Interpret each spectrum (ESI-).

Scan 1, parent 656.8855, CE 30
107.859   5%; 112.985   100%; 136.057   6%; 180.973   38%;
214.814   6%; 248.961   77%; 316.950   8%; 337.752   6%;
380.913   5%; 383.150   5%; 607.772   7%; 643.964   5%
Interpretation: Reads as inorganic or metal-containing ion. Confidence 0.80. Retention 450 s.

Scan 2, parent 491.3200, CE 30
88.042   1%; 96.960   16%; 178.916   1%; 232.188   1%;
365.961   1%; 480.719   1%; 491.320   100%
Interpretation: Likely CCC(C=CC(C)C1CCC2C3CC=C4CC(OS(=O)(=O)O)CCC4(C)C3CCC12C)C(C)C or a close isomer (C29H48O4S, [M-H]-). Likely class: Steroids and steroid derivatives. Confidence 0.74. Retention 452 s.
Structure candidates for C29H48O4S [M-H]-, most likely first: CCC(C=CC(C)C1CCC2C3CC=C4CC(OS(=O)(=O)O)CCC4(C)C3CCC12C)C(C)C 0.28 | C=C(C)C(C)C(C)CC(C)C1CCC2C3CC=C4CC(OS(=O)(=O)O)CCC4(C)C3CCC12C 0.10 | Hymenosulfate, CC(=CC(C)C1CCC2C3CC=C4CC(OS(=O)(=O)O)CCC4(C)C3CCC12C)C(C)C(C)C 0.08 | CC(C)C(CCC(C)C1CCC2C3CC=C4C5CC5(C)CCC4(C)C3CCC12C)OS(=O)(=O)O 0.07 | C=C(C)C(C)C=CC(C)C1CCC2(C)C3CCC4CC(OS(=O)(=O)O)CCC4(C)C3CCC12C 0.05 | not listed 0.42

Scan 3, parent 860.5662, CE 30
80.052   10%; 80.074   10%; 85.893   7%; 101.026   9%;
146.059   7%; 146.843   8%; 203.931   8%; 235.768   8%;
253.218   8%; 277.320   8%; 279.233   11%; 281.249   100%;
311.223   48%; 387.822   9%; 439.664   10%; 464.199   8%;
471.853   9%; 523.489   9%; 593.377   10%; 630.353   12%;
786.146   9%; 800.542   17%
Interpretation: Precursor loses C2H4O2 to 800.542. Probably PC 36:3;O2, C44H82NO10P, as [M+HCOO]-. This scan alone may not settle the call. Confidence 0.78. Retention 453 s.

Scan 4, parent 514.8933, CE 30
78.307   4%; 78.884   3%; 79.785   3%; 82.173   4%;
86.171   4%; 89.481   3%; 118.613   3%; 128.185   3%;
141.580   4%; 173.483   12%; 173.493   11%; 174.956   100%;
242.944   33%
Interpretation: Reads as inorganic or metal-containing ion. This scan alone may not settle the call. Confidence 0.78. Retention 453 s.

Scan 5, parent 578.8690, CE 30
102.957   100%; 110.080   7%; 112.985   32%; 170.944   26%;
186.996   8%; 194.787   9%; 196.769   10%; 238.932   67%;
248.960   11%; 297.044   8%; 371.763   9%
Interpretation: Reads as inorganic or metal-containing ion. Confidence 0.80. Retention 453 s.

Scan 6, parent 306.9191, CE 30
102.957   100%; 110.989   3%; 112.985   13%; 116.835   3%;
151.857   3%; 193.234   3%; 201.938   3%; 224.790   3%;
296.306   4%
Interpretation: Reads as inorganic or metal-containing ion. Confidence 0.65. Retention 453 s.

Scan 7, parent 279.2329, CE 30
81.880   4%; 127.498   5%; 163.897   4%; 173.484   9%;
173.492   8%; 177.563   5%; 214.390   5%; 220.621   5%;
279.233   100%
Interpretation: Ion formula probably C18H31O2-. This scan alone may not settle the call. Retention 454 s.

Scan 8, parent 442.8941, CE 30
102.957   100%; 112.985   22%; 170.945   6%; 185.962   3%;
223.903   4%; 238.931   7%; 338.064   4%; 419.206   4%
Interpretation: Reads as inorganic or metal-containing ion. Confidence 0.80. Retention 456 s.

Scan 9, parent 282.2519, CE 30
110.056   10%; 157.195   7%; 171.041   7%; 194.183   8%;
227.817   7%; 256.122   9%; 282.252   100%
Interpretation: Ion formula probably C18H33O2-. The selected precursor is its M+1 isotope peak. Retention 456 s.

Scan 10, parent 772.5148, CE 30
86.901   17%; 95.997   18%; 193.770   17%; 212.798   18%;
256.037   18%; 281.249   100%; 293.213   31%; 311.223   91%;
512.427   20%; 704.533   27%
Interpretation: Main product ions: 311.223 C18H31O4-, 281.249 C18H33O2-. A weak lead: PE 36:3;O2, C41H76NO10P, [M-H]-. Confidence 0.67. Retention 457 s.

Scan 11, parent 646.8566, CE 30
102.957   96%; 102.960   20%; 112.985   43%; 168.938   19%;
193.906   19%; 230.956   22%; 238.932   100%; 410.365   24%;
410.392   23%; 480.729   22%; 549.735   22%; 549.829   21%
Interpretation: Reads as inorganic or metal-containing ion. Confidence 0.65. Retention 457 s.

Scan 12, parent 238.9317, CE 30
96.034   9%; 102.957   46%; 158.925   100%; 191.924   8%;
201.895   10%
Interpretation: Reads as inorganic or metal-containing ion. Confidence 0.65. Retention 457 s.

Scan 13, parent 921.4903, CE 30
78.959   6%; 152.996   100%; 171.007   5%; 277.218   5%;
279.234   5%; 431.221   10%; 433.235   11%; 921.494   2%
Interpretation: Assigned ions: 433.235 C21H38O7P-, 152.996 C3H6O5P-. [M-H]- of C45H80O15P2; a weak lead is CCC=CC=CC=CCCCCCCCCCC(=O)OCC(O)COP(=O)(O)OCC(O)COP(=O)(O)OCC(O)COC(=O)CCCCCCCCC=CC=CCCCCC or something close to it. Likely class: Glycerophospholipids. Confidence 0.52. Retention 457 s.
Structure candidates for C45H80O15P2 [M-H]-, most likely first: CCC=CC=CC=CCCCCCCCCCC(=O)OCC(O)COP(=O)(O)OCC(O)COP(=O)(O)OCC(O)COC(=O)CCCCCCCCC=CC=CCCCCC 0.42 | not listed 0.58

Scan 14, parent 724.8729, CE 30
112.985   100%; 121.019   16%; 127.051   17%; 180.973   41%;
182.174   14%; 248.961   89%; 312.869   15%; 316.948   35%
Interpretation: Probably not a sample metabolite as such: salt cluster ion, C11H7O18F6Na8-. Confidence 0.87. Retention 458 s.

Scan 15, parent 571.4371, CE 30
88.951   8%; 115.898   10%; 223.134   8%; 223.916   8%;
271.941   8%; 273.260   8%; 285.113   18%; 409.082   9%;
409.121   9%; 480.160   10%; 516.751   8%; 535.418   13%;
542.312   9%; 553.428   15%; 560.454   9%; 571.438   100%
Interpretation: Precursor loses H2O to 553.428, 2 H2O to 535.418. Ion formula probably C36H59O5-. Retention 460 s.

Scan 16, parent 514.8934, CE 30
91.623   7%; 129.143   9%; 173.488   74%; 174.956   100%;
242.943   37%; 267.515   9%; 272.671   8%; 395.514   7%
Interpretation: Reads as inorganic or metal-containing ion. This scan alone may not settle the call. Confidence 0.78. Retention 460 s.

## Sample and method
Source: Helicoverpa armigera
Mass spectrometer: Thermo Fusion Tribrid Orbitrap
Study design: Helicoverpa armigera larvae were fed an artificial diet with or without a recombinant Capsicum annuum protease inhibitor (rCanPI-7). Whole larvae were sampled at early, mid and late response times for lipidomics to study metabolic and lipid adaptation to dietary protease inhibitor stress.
Time: late response (48 h)
Method: negative mode
Medium: artificial diet
Material: whole larvae
Treatment: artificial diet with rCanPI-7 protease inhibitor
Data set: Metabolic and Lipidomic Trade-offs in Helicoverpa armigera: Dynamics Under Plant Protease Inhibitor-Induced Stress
